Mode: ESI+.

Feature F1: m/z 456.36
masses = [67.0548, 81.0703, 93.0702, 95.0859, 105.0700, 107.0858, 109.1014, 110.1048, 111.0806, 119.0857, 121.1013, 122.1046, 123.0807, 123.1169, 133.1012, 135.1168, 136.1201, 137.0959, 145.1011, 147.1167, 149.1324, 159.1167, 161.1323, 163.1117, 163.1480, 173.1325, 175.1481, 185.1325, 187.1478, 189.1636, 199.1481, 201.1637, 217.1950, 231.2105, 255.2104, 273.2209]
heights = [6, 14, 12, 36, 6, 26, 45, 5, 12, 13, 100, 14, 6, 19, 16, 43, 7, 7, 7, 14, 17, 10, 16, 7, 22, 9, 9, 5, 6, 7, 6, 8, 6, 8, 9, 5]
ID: By mass alone: 173.1325 C13H17+, 163.1480 C12H19+, 161.1323 C12H17+, 159.1167 C12H15+, 149.1324 C11H17+, 147.1167 C11H15+, 145.1011 C11H13+, 135.1168 C10H15+, 133.1012 C10H13+, 123.1169 C9H15+, 123.0807 C8H11O+, 121.1013 C9H13+, 119.0857 C9H11+, 111.0806 C7H11O+, 109.1014 C8H13+, 107.0858 C8H11+, 105.0700 C8H9+, 95.0859 C7H11+, 93.0702 C7H9+, 81.0703 C6H9+, 67.0548 C5H7+. Retention time: 460 s.

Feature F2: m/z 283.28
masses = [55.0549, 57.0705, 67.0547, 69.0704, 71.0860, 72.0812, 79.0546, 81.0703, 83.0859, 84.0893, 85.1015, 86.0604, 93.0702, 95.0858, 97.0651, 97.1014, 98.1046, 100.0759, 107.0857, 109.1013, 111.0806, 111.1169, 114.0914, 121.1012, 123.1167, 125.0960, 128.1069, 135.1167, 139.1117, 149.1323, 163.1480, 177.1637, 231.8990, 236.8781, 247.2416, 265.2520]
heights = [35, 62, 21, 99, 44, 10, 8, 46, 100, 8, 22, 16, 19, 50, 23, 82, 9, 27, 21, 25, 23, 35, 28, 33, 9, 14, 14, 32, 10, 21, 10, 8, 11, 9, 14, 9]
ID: By mass alone: 83.0859 C6H11+, 81.0703 C6H9+, 79.0546 C6H7+, 72.0812 C4H10N+, 71.0860 C5H11+, 69.0704 C5H9+, 67.0547 C5H7+, 57.0705 C4H9+, 55.0549 C4H7+. Retention time: 455 s.

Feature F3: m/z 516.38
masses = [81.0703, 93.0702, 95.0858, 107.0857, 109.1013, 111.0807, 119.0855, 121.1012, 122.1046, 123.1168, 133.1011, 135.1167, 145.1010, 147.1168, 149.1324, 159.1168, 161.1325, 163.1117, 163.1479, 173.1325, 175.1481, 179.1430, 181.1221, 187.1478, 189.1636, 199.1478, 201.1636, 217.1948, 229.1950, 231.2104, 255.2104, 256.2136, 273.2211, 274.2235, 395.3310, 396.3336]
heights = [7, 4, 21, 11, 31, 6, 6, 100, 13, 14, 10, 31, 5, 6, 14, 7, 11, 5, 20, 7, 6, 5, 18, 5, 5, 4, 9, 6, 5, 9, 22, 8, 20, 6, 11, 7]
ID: By mass alone: 173.1325 C13H17+, 163.1479 C12H19+, 163.1117 C11H15O+, 161.1325 C12H17+, 159.1168 C12H15+, 149.1324 C11H17+, 147.1168 C11H15+, 145.1010 C11H13+, 135.1167 C10H15+, 133.1011 C10H13+, 123.1168 C9H15+, 121.1012 C9H13+, 119.0855 C9H11+, 111.0807 C7H11O+, 109.1013 C8H13+, 107.0857 C8H11+, 95.0858 C7H11+, 81.0703 C6H9+. Retention time: 458 s.

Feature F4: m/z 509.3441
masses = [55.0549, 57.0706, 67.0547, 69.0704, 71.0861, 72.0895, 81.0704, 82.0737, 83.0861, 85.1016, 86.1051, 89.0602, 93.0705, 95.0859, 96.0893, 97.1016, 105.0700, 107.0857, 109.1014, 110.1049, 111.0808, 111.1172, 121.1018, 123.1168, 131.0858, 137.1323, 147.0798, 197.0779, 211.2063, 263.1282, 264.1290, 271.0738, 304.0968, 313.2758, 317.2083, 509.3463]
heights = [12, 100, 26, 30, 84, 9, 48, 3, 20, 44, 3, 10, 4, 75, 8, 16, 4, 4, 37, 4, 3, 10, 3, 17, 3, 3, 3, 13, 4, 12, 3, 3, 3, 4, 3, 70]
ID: By mass alone: 123.1168 C9H15+, 111.1172 C8H15+, 109.1014 C8H13+, 97.1016 C7H13+, 95.0859 C7H11+, 89.0602 C4H9O2+, 85.1016 C6H13+, 83.0861 C6H11+, 81.0704 C6H9+, 71.0861 C5H11+, 69.0704 C5H9+, 67.0547 C5H7+, 57.0706 C4H9+, 55.0549 C4H7+. Retention time: 465 s.

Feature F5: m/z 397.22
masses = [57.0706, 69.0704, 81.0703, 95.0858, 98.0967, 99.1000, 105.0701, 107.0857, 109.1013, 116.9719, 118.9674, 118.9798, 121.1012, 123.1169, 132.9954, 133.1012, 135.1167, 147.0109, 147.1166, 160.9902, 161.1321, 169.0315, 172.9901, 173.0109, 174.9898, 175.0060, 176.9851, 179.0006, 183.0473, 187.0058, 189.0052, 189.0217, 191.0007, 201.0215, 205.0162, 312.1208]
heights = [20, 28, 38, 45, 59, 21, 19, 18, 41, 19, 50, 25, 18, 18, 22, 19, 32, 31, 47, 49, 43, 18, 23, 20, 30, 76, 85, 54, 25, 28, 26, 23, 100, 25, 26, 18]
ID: By mass alone: 161.1321 C12H17+, 147.1166 C11H15+, 135.1167 C10H15+, 133.1012 C10H13+, 123.1169 C9H15+, 121.1012 C9H13+, 109.1013 C8H13+, 107.0857 C8H11+, 105.0701 C8H9+, 98.0967 C6H12N+, 95.0858 C7H11+, 81.0703 C6H9+, 69.0704 C5H9+, 57.0706 C4H9+. Retention time: 464 s.

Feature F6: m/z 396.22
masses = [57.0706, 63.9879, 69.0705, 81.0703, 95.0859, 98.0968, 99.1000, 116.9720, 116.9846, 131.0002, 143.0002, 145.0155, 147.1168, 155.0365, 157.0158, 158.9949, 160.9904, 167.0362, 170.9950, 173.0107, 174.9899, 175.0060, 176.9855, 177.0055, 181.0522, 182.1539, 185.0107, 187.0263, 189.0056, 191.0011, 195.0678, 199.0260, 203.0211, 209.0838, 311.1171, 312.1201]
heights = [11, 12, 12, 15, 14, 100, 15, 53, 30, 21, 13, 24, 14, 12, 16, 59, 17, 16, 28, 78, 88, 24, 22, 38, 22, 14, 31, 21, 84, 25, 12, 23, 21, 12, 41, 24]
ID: Probably not a sample metabolite as such: calcium adduct ion, CaC15H38N3O4S+. Retention time: 465 s.

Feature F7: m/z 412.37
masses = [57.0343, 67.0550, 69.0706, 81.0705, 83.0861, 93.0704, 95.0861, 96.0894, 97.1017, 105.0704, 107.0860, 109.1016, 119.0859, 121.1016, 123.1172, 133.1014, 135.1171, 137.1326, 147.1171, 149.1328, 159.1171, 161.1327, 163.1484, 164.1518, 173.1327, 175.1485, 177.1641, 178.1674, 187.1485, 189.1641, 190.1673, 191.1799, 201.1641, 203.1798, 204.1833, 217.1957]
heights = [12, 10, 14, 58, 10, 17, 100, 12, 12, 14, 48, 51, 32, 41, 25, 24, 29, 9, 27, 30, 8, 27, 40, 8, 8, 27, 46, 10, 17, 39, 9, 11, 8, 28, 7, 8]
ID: By mass alone: 173.1327 C13H17+, 163.1484 C12H19+, 161.1327 C12H17+, 159.1171 C12H15+, 149.1328 C11H17+, 147.1171 C11H15+, 137.1326 C10H17+, 135.1171 C10H15+, 133.1014 C10H13+, 123.1172 C9H15+, 121.1016 C9H13+, 119.0859 C9H11+, 109.1016 C8H13+, 107.0860 C8H11+, 105.0704 C8H9+, 97.1017 C7H13+, 95.0861 C7H11+, 93.0704 C7H9+, 83.0861 C6H11+, 81.0705 C6H9+, 69.0706 C5H9+, 67.0550 C5H7+. Retention time: 453 s.

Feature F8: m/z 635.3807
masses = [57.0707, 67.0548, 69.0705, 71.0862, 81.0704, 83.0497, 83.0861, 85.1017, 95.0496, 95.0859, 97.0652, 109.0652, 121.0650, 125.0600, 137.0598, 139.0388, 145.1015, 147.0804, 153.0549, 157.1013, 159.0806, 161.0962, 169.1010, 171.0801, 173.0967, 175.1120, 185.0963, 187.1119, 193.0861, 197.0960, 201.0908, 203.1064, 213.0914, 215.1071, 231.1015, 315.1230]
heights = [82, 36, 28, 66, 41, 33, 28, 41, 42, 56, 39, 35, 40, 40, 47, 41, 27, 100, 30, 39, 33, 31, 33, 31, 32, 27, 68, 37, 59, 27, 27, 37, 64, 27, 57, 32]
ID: By mass alone: 169.1010 C13H13+, 157.1013 C12H13+, 153.0549 C8H9O3+, 145.1015 C11H13+, 125.0600 C7H9O2+, 121.0650 C8H9O+, 109.0652 C7H9O+, 97.0652 C6H9O+, 95.0859 C7H11+, 95.0496 C6H7O+, 85.1017 C6H13+, 83.0861 C6H11+, 83.0497 C5H7O+, 81.0704 C6H9+, 71.0862 C5H11+, 69.0705 C5H9+, 67.0548 C5H7+, 57.0707 C4H9+. Retention time: 458 s.

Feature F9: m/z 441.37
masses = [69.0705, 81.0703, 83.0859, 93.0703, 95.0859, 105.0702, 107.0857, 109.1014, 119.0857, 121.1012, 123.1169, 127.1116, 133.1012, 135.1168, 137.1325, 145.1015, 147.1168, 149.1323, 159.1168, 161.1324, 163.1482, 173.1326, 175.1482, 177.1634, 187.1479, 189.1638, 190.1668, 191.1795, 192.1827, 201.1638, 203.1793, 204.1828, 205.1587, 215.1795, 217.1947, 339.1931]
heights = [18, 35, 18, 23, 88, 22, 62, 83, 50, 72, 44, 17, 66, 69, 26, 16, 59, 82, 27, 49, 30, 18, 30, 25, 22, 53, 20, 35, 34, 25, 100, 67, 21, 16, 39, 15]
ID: By mass alone: 173.1326 C13H17+, 163.1482 C12H19+, 161.1324 C12H17+, 159.1168 C12H15+, 149.1323 C11H17+, 147.1168 C11H15+, 145.1015 C11H13+, 137.1325 C10H17+, 135.1168 C10H15+, 133.1012 C10H13+, 123.1169 C9H15+, 121.1012 C9H13+, 119.0857 C9H11+, 109.1014 C8H13+, 107.0857 C8H11+, 105.0702 C8H9+, 95.0859 C7H11+, 93.0703 C7H9+, 83.0859 C6H11+, 81.0703 C6H9+, 69.0705 C5H9+. Retention time: 465 s.

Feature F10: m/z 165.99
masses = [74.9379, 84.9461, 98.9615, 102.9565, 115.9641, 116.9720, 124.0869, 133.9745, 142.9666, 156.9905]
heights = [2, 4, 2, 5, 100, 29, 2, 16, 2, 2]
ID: Likely inorganic or metal-containing ion. Retention time: 464 s.

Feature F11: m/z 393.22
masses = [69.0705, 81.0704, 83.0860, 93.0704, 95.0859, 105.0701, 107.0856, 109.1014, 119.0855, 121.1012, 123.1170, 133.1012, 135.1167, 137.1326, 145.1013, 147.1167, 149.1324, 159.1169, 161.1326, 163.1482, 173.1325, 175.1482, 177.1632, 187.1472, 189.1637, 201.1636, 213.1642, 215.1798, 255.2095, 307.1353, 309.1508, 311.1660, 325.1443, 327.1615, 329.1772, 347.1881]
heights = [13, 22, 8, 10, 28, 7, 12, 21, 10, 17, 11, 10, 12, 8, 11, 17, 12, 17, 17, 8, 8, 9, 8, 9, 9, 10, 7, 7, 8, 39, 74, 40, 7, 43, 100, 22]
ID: By mass alone: 173.1325 C13H17+, 163.1482 C12H19+, 161.1326 C12H17+, 159.1169 C12H15+, 149.1324 C11H17+, 147.1167 C11H15+, 145.1013 C11H13+, 137.1326 C10H17+, 135.1167 C10H15+, 133.1012 C10H13+, 123.1170 C9H15+, 121.1012 C9H13+, 119.0855 C9H11+, 109.1014 C8H13+, 107.0856 C8H11+, 105.0701 C8H9+, 95.0859 C7H11+, 93.0704 C7H9+, 83.0860 C6H11+, 81.0704 C6H9+, 69.0705 C5H9+. Retention time: 465 s.

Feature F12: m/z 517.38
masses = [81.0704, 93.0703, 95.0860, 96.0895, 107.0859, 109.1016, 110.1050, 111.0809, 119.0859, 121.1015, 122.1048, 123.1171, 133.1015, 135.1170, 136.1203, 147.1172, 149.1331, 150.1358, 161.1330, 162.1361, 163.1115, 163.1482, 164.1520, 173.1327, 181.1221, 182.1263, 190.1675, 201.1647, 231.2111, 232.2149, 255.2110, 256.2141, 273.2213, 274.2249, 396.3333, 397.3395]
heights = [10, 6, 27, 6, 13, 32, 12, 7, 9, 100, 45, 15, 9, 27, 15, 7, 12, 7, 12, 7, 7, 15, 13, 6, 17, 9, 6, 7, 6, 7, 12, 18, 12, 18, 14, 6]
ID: Best ion formula, uncertain: C32H51O5+. The selected precursor is its M+2 isotope peak. Retention time: 459 s.

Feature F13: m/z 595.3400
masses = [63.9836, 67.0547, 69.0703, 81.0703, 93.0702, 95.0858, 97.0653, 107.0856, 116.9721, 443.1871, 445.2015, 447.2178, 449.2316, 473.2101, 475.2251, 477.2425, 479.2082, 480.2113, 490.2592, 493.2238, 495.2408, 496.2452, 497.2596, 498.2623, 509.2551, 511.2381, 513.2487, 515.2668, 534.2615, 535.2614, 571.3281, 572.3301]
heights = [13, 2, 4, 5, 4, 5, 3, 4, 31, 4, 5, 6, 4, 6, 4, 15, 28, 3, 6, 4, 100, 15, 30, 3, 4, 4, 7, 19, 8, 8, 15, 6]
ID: By mass alone: 95.0858 C7H11+, 81.0703 C6H9+. Retention time: 455 s.

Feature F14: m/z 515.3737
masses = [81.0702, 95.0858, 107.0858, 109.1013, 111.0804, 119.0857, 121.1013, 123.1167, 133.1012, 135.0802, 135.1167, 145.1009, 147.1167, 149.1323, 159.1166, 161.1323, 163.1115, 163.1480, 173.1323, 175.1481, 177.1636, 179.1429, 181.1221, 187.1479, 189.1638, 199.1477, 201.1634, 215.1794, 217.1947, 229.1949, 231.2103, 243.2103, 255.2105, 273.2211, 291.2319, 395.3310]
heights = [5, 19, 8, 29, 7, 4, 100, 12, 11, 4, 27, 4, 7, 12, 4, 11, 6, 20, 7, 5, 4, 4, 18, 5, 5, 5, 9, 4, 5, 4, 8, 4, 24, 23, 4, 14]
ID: By mass alone: 173.1323 C13H17+, 163.1480 C12H19+, 161.1323 C12H17+, 149.1323 C11H17+, 147.1167 C11H15+, 135.1167 C10H15+, 133.1012 C10H13+, 123.1167 C9H15+, 121.1013 C9H13+, 111.0804 C7H11O+, 109.1013 C8H13+, 107.0858 C8H11+, 95.0858 C7H11+, 81.0702 C6H9+. Retention time: 458 s.

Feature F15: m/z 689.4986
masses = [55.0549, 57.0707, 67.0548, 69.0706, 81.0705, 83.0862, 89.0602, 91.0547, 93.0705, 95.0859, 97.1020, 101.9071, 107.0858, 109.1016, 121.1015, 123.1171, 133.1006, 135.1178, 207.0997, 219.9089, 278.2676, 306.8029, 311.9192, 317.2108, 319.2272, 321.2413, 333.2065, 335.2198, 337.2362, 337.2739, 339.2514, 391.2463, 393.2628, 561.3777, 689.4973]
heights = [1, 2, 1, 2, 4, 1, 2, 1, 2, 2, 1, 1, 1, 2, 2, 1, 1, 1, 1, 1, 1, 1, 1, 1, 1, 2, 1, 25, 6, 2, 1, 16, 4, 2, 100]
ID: By mass alone: 123.1171 C9H15+, 121.1015 C9H13+, 109.1016 C8H13+, 95.0859 C7H11+, 93.0705 C7H9+, 89.0602 C4H9O2+, 83.0862 C6H11+, 81.0705 C6H9+, 69.0706 C5H9+. Retention time: 452 s.

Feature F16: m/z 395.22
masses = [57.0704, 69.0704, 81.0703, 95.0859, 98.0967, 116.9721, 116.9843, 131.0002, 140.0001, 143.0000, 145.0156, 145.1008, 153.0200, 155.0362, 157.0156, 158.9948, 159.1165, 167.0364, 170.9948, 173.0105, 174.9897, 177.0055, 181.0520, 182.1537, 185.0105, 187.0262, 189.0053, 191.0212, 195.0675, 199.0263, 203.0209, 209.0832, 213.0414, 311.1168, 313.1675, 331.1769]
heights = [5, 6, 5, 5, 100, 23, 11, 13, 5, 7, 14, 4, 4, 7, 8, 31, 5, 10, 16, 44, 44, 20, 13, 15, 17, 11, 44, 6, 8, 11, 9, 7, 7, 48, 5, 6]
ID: By mass alone: 98.0967 C6H12N+, 95.0859 C7H11+, 69.0704 C5H9+. Retention time: 464 s.

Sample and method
Source: Euphorbiaceae
Acquired on: Q-Exactive Plus
Preparation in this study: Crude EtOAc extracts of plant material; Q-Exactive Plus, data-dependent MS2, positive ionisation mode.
Run details: method: Q-Exactive Plus, ddMS2, positive mode; setting: New Caledonia; material: plant crude extract; extract: ethyl acetate
Dataset: New Caledonian Euphorbiaceae part1
MassIVE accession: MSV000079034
